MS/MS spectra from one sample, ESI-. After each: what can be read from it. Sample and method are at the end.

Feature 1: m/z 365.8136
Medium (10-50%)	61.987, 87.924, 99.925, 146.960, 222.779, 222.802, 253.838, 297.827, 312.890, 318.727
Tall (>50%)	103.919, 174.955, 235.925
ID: Reads as inorganic or metal-containing ion. (p = 0.80) The spectrum may be mixed. Retention time: 1.4 min. Collision energy 40.

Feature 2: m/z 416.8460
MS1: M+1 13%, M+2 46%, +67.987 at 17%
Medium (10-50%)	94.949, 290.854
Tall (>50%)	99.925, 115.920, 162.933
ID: Reads as inorganic or metal-containing ion. (p = 0.80). Retention time: 1.4 min. Collision energy 40.

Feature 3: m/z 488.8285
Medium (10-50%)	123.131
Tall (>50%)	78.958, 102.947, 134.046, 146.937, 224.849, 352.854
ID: Reads as inorganic or metal-containing ion. (p = 0.80) The spectrum may be mixed. Retention time: 1.4 min. Collision energy 40.

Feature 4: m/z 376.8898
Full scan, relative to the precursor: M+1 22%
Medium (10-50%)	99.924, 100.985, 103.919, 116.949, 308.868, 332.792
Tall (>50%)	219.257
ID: Reads as inorganic or metal-containing ion. (p = 0.65). Retention time: 1.4 min. Collision energy 40.

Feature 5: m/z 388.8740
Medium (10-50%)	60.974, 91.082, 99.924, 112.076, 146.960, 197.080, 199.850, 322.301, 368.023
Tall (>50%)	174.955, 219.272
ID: Reads as inorganic or metal-containing ion. This scan alone may not settle the call. (p = 0.78) The spectrum may be mixed. Retention time: 1.4 min. Collision energy 40.

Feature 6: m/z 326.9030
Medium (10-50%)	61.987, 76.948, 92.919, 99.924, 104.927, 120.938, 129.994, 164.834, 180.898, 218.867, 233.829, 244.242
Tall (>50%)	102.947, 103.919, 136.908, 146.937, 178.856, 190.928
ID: Reads as inorganic or metal-containing ion. (p = 0.80) The spectrum may be mixed. Retention time: 1.4 min. Collision energy 40.

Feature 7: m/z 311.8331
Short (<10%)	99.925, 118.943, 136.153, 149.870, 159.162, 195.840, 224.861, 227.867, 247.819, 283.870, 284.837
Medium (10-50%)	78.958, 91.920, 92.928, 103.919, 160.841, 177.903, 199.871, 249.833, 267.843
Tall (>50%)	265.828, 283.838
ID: Reads as inorganic or metal-containing ion. (p = 0.80) The spectrum may be mixed. Retention time: 1.4 min. Collision energy 40.

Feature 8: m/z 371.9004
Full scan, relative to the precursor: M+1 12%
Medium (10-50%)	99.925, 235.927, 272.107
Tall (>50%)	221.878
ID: Reads as inorganic or metal-containing ion. (p = 0.65). Retention time: 1.4 min. Collision energy 40.

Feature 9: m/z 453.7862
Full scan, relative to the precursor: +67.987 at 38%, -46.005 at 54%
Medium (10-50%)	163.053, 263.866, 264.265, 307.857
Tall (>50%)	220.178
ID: Reads as inorganic or metal-containing ion. This scan alone may not settle the call. (p = 0.78). Retention time: 1.4 min. Collision energy 40.

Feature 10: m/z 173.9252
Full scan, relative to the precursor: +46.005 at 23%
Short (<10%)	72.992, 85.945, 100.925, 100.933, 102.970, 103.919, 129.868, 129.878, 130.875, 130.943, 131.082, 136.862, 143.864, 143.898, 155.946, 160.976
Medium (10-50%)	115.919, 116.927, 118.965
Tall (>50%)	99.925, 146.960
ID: Reads as inorganic or metal-containing ion. (p = 0.80). Retention time: 1.4 min. Collision energy 40.

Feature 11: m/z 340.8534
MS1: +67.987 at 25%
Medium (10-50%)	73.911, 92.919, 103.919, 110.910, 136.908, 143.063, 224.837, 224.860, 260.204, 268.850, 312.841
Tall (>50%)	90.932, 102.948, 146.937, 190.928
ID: Reads as inorganic or metal-containing ion. (p = 0.65). Retention time: 1.4 min. Collision energy 40.

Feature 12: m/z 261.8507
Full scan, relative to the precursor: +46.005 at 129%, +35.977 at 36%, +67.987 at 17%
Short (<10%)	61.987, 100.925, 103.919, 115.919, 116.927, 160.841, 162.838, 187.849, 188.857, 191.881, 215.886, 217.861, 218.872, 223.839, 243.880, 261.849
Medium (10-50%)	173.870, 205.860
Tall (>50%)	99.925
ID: Reads as inorganic or metal-containing ion. (p = 0.80). Retention time: 1.4 min. Collision energy 40.

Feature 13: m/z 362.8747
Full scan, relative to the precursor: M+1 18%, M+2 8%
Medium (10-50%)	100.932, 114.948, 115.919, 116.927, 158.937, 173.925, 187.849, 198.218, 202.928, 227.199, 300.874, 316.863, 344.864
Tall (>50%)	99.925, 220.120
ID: Reads as inorganic or metal-containing ion. (p = 0.80). Retention time: 1.4 min. Collision energy 40.

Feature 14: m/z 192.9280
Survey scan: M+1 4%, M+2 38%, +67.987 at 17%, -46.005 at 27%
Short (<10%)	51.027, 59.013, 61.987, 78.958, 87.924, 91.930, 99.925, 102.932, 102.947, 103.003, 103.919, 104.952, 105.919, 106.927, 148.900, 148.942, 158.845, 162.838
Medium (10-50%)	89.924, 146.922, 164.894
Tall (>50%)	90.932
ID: Reads as inorganic or metal-containing ion. (p = 0.80). Retention time: 1.4 min. Collision energy 40.

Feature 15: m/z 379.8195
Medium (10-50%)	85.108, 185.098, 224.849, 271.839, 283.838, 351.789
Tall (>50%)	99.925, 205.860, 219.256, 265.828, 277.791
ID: Reads as inorganic or metal-containing ion. (p = 0.65) The spectrum may be mixed. Retention time: 1.4 min. Collision energy 40.

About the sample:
Sample origin: Edwardsiella tarda
Instrument: Agilent 6470A
Medium: M9 minimal medium
Strain: ATCC 15947
Time: 5 h
Material: Bacterial cells
Treatment: exogenous L-arginine
Sample: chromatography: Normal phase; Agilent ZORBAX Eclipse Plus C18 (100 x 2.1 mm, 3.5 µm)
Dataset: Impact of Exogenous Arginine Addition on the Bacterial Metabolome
